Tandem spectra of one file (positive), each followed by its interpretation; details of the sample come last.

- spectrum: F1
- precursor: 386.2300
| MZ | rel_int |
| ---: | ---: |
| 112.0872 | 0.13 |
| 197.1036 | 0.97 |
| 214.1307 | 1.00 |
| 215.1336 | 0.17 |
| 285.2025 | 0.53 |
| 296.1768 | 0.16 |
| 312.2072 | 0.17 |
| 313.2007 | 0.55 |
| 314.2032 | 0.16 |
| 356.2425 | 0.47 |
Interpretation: Formula: undetermined. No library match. Retention 3.4 min.

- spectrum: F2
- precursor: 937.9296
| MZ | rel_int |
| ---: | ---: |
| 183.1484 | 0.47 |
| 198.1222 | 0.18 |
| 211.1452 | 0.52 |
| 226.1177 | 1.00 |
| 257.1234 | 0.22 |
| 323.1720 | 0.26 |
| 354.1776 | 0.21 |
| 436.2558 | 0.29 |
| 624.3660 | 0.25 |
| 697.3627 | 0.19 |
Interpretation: Formula: undetermined. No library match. Retention 5.0 min.

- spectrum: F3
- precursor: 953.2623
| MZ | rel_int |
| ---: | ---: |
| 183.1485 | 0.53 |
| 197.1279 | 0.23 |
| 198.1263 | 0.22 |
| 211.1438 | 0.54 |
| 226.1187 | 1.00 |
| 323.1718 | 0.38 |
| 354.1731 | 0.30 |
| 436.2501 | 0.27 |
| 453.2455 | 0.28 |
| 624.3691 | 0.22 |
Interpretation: Formula: undetermined. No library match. Retention 5.1 min.

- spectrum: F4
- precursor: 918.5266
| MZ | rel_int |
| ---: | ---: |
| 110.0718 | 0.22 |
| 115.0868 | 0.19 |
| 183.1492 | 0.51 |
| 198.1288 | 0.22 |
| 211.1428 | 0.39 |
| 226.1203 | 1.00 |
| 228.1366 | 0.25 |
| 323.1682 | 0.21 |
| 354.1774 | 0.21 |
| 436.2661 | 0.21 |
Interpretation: Small ions: 115.0868 C5H11N2O+. Formula: undetermined. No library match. Retention 5.5 min.

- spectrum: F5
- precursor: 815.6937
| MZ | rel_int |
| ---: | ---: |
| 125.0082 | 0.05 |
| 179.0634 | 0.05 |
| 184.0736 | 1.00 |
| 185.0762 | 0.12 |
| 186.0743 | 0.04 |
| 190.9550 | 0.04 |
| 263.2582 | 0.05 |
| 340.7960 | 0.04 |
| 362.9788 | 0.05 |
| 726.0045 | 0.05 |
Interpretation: A weak lead: SM 42:2;O2, C47H93N2O6P, [M+H]+. The selected precursor is its M+2 isotope peak. Retention 7.1 min.

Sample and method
Species: Homo sapiens
Mass spectrometer: maXis
Material: breast milk
Method: positive ESI, C18 RP-UPLC, maXis Impact, 5 uL injection
Extract: methanol-water (4:1)
Clinical group: healthy
Keywords: breast milk, GNPS, SEED CMI
